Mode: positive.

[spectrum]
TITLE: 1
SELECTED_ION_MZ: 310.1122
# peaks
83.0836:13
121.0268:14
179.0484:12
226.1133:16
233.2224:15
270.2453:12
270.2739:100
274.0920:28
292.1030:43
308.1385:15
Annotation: Tentative composition C11H20NO9+. Some main peaks are unassigned, so the spectrum may be mixed. Eluted at 7.7 min.

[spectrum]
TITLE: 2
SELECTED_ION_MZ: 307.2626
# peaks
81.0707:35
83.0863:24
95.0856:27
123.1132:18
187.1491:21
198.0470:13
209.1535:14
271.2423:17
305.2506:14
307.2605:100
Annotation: Ion formula C20H35O2+; adduct and structure open. Eluted at 7.6 min.

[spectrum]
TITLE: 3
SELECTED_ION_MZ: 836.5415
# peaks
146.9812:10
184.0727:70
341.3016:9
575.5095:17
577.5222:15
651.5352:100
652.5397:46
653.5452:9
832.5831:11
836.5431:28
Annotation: Ion formula C46H79NO10P+; adduct and structure open. (p = 0.98). Eluted at 7.9 min.
Assigned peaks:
  184.0727 C5H15NO4P+
  341.3016 C21H41O3+
  577.5222 C40H67NO+•
  836.5431 C46H79NO10P+ precursor

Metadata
Organism: Mus musculus
Acquired on: Bruker impact HD (Q-TOF)
Study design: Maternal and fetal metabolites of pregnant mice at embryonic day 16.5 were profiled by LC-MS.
Run details: time: embryonic day 16.5
Dataset: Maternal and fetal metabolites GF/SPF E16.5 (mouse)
